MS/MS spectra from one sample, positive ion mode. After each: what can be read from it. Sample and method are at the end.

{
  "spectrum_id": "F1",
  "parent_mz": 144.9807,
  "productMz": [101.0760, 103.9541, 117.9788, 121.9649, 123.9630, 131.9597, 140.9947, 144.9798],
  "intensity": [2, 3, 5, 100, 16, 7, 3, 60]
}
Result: Likely inorganic or metal-containing ion. Confidence 0.80. Retention 14.2 min.

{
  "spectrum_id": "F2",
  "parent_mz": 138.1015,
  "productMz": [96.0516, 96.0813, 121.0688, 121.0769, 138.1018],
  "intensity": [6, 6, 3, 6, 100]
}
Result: C7H12N3+; most likely C7H11N3 as [M+H]+. No structure assigned. Confidence 0.89. Retention 14.2 min.
Assigned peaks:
  138.1018 precursor
  121.0769 C7H9N2+ (loss of NH3)
  96.0813 C6H10N+ (loss of CH2N2)
Structure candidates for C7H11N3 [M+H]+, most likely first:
  Isaxonine, CC(C)Nc1ncccn1, p=0.34
  (2-ethyl-3,4-dihydro-2H-pyrrol-5-yl)cyanamide, CCC1CCC(NC#N)=N1, p=0.04
  something else, p=0.62

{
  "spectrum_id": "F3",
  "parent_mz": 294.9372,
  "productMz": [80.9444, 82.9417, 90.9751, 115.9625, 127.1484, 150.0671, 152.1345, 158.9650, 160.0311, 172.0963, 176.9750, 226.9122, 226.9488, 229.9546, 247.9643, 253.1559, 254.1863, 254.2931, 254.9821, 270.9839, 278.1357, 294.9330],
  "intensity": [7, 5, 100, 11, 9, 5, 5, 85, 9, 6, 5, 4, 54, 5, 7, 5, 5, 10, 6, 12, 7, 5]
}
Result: Likely inorganic or metal-containing ion. Confidence 0.80. Retention 14.4 min.

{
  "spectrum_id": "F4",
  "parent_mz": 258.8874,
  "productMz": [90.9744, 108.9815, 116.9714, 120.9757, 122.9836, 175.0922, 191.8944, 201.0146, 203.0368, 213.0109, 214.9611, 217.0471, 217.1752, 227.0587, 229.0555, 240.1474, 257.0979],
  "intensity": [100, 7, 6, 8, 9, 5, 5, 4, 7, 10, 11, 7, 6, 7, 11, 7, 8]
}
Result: Reads as salt cluster ion (CH5O4Cl2Na3K+). A better scan would help confirm this. Confidence 0.94. Retention 14.4 min.

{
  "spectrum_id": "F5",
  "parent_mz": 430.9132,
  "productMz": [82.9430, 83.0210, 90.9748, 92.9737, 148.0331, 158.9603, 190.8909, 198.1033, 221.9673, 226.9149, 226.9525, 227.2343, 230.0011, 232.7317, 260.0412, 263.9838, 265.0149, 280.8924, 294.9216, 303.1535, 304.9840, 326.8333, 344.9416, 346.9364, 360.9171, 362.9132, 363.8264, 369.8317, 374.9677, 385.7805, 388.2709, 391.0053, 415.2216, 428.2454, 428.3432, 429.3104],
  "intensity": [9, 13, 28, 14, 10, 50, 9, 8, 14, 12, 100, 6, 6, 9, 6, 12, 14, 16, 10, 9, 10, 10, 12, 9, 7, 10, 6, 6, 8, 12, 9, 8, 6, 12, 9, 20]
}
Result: Likely inorganic or metal-containing ion. A better scan would help confirm this. Confidence 0.78. Retention 14.4 min.

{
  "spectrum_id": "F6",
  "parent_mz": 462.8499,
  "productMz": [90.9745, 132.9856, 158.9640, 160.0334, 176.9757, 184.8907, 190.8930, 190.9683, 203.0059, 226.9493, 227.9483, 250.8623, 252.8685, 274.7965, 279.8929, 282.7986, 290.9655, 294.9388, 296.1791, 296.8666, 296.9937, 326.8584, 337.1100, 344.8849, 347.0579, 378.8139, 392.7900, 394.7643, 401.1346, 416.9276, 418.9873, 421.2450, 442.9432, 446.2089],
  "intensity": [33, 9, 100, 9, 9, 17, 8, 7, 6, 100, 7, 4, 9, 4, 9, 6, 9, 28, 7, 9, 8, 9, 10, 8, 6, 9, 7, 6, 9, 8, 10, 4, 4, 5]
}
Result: Likely inorganic or metal-containing ion. A better scan would help confirm this. Confidence 0.73. Retention 14.5 min.

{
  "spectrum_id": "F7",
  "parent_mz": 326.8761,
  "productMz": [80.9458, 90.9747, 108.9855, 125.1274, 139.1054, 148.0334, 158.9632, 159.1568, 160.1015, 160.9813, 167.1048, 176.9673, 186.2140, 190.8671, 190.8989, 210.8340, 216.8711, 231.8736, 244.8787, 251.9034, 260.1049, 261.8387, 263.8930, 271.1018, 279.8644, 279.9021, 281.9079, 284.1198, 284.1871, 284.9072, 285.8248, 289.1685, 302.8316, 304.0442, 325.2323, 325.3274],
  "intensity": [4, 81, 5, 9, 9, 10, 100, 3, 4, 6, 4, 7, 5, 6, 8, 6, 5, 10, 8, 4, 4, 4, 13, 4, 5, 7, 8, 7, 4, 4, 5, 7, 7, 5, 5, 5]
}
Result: Likely inorganic or metal-containing ion. A better scan would help confirm this. Confidence 0.77. Retention 14.5 min.

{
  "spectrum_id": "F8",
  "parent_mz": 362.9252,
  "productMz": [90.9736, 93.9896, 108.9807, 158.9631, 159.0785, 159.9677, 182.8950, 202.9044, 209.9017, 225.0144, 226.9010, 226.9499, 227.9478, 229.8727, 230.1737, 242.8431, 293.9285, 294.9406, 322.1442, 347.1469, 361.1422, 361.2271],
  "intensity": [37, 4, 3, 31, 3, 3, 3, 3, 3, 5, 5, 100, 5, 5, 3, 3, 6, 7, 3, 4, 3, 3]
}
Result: Likely inorganic or metal-containing ion. Confidence 0.80. Retention 14.5 min.

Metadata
Sample origin: Citrus sinensis
MS platform: maXis 4G
Study design: Citrus trees in groves affected by huanglongbing (HLB, citrus greening) were sampled for leaves, roots and budwood, and extracted with ethanol for untargeted metabolomics. The design compares tissues and disease ratings across rootstocks, scions and groves.
Preparation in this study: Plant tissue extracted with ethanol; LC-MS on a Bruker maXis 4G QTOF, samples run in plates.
Run details: material: Leaf; genotype: rootstock: Cleopatra Mandarin; strain: Temple; hlb disease rating: 3.5
Data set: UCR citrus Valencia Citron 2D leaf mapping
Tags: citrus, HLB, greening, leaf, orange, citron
